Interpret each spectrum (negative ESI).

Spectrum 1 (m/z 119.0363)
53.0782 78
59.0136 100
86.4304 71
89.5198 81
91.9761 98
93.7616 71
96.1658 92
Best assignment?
Ion formula probably C5H3N4-. Some main peaks are unassigned, so the spectrum may be mixed. The spectrum may be mixed. Retention 1113 s. CE 53.

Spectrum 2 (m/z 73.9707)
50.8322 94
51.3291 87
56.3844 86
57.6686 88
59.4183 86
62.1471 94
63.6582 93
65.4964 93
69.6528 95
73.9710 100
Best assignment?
Likely inorganic or metal-containing ion. Retention 1262 s. CE 53.

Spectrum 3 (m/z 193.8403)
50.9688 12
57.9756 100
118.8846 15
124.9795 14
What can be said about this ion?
Likely inorganic or metal-containing ion. Retention 1457 s. CE 53.

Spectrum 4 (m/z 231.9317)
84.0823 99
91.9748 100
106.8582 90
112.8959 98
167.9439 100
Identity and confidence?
Likely inorganic or metal-containing ion. Retention 1565 s. CE 53.

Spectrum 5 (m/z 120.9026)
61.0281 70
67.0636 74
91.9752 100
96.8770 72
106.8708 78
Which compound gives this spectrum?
Likely inorganic or metal-containing ion. The spectrum may be mixed. Retention 1589 s. CE 53.

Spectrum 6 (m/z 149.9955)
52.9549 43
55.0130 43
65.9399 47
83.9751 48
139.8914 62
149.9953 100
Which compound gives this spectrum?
Likely inorganic or metal-containing ion. Retention 1635 s. CE 53.

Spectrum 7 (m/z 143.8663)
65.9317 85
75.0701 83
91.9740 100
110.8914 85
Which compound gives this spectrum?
Likely inorganic or metal-containing ion. Retention 1665 s. CE 53.

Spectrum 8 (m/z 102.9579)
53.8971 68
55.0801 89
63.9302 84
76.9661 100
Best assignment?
Likely inorganic or metal-containing ion. The spectrum may be mixed. Retention 1814 s. CE 53.

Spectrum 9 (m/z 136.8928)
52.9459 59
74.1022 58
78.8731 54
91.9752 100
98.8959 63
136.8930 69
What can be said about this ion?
Likely inorganic or metal-containing ion. The spectrum may be mixed. Retention 1822 s. CE 53.

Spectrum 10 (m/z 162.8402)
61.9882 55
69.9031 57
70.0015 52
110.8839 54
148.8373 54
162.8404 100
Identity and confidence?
Likely inorganic or metal-containing ion. Retention 1874 s. CE 53.

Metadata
Source: Rattus norvegicus
Mass spectrometer: Thermo Q Exactive Orbitrap
Sample metadata: treatment: fluoxetine; time: 3 weeks treatment; material: serum; health: chronic social isolation (depression model); dose: 15 mg/kg/day; chromatography: HILIC; SeQuant ZIC-HILIC (150 x 2.1mm,5um)
Dataset: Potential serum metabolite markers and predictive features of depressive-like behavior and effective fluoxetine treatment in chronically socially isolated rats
